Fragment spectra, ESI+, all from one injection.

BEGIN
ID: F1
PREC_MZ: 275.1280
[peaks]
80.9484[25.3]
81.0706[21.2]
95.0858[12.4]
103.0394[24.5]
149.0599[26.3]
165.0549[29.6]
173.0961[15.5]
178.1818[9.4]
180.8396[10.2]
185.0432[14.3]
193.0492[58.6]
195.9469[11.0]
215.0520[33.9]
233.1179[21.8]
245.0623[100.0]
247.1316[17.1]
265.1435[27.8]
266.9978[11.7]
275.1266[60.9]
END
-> Tentative composition C16H19O4+. Elutes at 449 s.

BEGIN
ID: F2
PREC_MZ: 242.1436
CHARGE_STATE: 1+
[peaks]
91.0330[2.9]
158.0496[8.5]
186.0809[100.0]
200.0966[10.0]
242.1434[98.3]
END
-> Likely Terbutryn, CCNc1nc(NC(C)(C)C)nc(SC)n1 (C10H19N5S, [M+H]+). Class: Triazines. Elutes at 449 s.
Ranked candidates for C10H19N5S [M+H]+: Terbutryn, CCNc1nc(NC(C)(C)C)nc(SC)n1 (0.81); not listed (0.19)
Annotated peaks: m/z 242.1434 precursor; m/z 200.0966 C7H14N5S+; m/z 186.0809 C6H12N5S+ (*Nc1nc(NCC)nc(SC)n1)

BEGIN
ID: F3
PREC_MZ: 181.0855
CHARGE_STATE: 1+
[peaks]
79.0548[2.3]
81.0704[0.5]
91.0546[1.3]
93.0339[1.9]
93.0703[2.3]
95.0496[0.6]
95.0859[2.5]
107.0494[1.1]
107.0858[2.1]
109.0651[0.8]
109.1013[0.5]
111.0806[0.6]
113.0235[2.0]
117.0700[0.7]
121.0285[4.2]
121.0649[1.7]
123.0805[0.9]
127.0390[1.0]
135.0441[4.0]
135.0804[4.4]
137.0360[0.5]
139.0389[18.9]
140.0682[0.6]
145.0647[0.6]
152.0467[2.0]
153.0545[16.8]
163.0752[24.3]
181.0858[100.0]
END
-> Likely formula C10H12O3 ([M+H]+, ion C10H13O3+). Elutes at 458 s.
Ranked candidates for C10H12O3 [M+H]+: 1-(2,4-Dihydroxyphenyl)-1-butanone, CCCC(=O)c1ccc(O)cc1O (0.07); 4-hydroxy-6-[(E)-pent-1-enyl]pyran-2-one, CCCC=Cc1cc(O)cc(=O)o1 (0.05); not listed (0.88)
Annotated peaks: m/z 181.0858 precursor; m/z 163.0752 C10H11O2+; m/z 153.0545 C8H9O3+; m/z 139.0389 C7H7O3+; m/z 135.0804 C9H11O+; m/z 135.0441 C8H7O2+; m/z 127.0390 C6H7O3+; m/z 121.0649 C8H9O+; m/z 121.0285 C7H5O2+; m/z 113.0235 C5H5O3+; m/z 107.0858 C8H11+; m/z 107.0494 C7H7O+; m/z 95.0859 C7H11+; m/z 93.0703 C7H9+; m/z 93.0339 C6H5O+; m/z 91.0546 C7H7+; m/z 79.0548 C6H7+
